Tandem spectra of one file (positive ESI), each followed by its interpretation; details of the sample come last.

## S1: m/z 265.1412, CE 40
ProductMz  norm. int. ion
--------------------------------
55.055     5          C4H7+
69.071     5          C5H9+
81.070     8          C6H9+
93.070     5          C7H9+
95.086     6          C7H11+
107.086    4          C8H11+
109.101    5          C8H13+
121.101    4          C9H13+
122.071    7
265.141    100        C13H22NaO4+ precursor
Best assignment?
C13H22NaO4+; most likely C13H22O4 as [M+Na]+. No structure assigned. The spectrum may be mixed. Retention time: 357 s.

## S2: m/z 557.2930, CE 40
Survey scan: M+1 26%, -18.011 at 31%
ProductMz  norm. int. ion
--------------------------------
61.919     2
61.923     2
145.028    6          C9H5O2+
177.055    13         C10H9O3+
377.230    4          C20H34NaO5+
395.241    6          C20H36NaO6+
495.292    4
497.269    2
539.275    3
557.292    100        C26H46NaO11+ precursor
Annotation?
C26H46NaO11+; most likely C26H46O11 as [M+Na]+. No structure assigned. Retention time: 358 s.

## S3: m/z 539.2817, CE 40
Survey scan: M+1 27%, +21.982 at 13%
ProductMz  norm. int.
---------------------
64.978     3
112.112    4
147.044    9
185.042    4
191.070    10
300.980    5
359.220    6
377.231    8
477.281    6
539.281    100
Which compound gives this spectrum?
Neutral losses: C6H10O5 to 377.231, C6H12O6 to 359.220. Fragments with one fitting formula: 112.112 C7H14N+. Retention time: 358 s.

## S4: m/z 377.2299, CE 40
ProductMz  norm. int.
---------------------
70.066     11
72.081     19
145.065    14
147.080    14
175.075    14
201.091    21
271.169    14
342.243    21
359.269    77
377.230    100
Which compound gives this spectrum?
Fragments with one fitting formula: 72.081 C4H10N+, 70.066 C4H8N+. The spectrum may be mixed. Retention time: 358 s.

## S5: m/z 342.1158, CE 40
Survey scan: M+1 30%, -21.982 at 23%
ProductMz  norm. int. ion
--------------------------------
55.055     2          C4H7+
67.055     4          C5H7+
81.071     5          C6H9+
93.070     2          C7H9+
95.086     2          C7H11+
164.071    2          C9H10NO2+
181.050    4          C9H9O4+
206.118    2          C12H16NO2+
300.962    2
342.116    100        C13H21NNaO8+ precursor
What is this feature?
C13H21NNaO8+; most likely C13H21NO8 as [M+Na]+. No structure assigned. This ion alone may not settle the call. Retention time: 359 s.

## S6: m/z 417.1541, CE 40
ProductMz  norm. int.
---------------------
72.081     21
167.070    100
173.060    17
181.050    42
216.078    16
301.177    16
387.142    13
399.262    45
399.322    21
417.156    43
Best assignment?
Fragments with one fitting formula: 72.081 C4H10N+. The spectrum may be mixed. Retention time: 359 s.

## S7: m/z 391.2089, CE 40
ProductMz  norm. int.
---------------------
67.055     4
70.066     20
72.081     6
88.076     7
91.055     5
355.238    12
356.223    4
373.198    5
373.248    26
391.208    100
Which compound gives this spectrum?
Fragments with one fitting formula: 91.055 C7H7+, 88.076 C4H10NO+, 72.081 C4H10N+, 70.066 C4H8N+, 67.055 C5H7+. Possible markers: 91.055 (benzyl or tropylium), 70.066 (proline immonium). The spectrum may be mixed. Retention time: 359 s.

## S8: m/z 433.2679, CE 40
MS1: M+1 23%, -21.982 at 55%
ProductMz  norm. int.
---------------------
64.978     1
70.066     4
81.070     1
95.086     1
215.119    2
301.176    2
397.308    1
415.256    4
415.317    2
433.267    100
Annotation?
Candidate ion formulas, none certain: C22H38N2NaO5+ (score 0.53, explains 80%). The first would be C22H38N2O5 as [M+Na]+. If C22H38N2NaO5+: fragment formulas: 415.256 C22H36N2NaO4+, 301.176 C14H25N2O5+, 215.119 C13H15N2O+, 95.086 C7H11+, 81.070 C6H9+, 70.066 C4H8N+. Retention time: 359 s.

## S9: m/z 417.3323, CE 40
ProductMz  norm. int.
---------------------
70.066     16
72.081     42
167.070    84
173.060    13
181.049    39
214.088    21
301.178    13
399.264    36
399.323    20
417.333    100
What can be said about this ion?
Fragments with one fitting formula: 72.081 C4H10N+, 70.066 C4H8N+. Possible markers: 70.066 (proline immonium). The spectrum may be mixed. Retention time: 359 s.

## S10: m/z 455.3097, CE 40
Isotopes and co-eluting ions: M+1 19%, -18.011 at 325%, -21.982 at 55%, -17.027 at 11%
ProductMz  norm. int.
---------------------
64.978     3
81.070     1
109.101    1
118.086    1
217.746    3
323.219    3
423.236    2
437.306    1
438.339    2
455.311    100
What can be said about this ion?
Fragments with one fitting formula: 118.086 C5H12NO2+, 109.101 C8H13+, 81.070 C6H9+. Retention time: 359 s.

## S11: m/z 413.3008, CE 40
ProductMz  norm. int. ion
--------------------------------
70.066     54         C4H8N+
72.081     17         C4H10N+
81.070     16         C6H9+
353.229    14
359.269    15         C22H35N2O2+ (3 H2O lost)
377.279    45         C22H37N2O3+ (2 H2O lost)
381.262    17
395.239    100
395.291    56         C22H39N2O4+ (H2O lost)
413.298    67         C22H41N2O5+ precursor
What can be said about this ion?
Best ion formula, uncertain: C22H41N2O5+. This ion alone may not settle the call. The spectrum may be mixed. Retention time: 359 s.

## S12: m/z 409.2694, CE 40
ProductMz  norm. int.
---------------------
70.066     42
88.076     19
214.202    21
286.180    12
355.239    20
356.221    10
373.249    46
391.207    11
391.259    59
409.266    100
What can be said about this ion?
Neutral losses: H2O to 391.259, 2 H2O to 373.249, 3 H2O to 355.239. Candidate ion formulas, none certain: C22H37N2O5+ (score 0.96, explains 74%). The first would be C22H36N2O5 as [M+H]+. If C22H37N2O5+: fragment formulas: 391.259 C22H35N2O4+, 373.249 C22H33N2O3+, 356.221 C22H30NO3+, 355.239 C22H31N2O2+, 88.076 C4H10NO+, 70.066 C4H8N+. The spectrum may be mixed. Retention time: 360 s.

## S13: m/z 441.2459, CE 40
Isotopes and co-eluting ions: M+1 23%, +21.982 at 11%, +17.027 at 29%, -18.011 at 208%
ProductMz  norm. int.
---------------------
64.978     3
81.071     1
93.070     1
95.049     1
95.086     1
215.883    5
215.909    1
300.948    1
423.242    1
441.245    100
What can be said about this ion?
Best ion formula, uncertain: C21H38NaO8+. This ion alone may not settle the call. Retention time: 360 s.

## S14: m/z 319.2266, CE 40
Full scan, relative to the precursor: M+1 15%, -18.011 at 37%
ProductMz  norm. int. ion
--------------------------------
81.070     30         C6H9+
95.050     28         C6H7O+
95.086     19         C7H11+
107.086    24         C8H11+
109.065    31         C7H9O+
109.102    19         C8H13+
200.092    26
260.113    36
301.215    22
319.227    100        C20H31O3+ precursor
Identity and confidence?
Composition C20H31O3+; not identified further. Retention time: 360 s.

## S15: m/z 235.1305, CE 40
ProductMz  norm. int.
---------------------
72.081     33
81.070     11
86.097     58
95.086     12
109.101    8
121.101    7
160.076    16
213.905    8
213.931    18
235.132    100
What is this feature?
Fragments with one fitting formula: 121.101 C9H13+, 109.101 C8H13+, 95.086 C7H11+, 86.097 C5H12N+, 81.070 C6H9+, 72.081 C4H10N+. Possible markers: 86.097 (leucine or isoleucine immonium). The spectrum may be mixed. Retention time: 360 s.

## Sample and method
Sample origin: Triticum aestivum
Instrument: Thermo Q Exactive HF-X Orbitrap
Method: positive polarity, C18
Extract: 80% methanol
Material: grain
Strain: Zhoumai 22
Run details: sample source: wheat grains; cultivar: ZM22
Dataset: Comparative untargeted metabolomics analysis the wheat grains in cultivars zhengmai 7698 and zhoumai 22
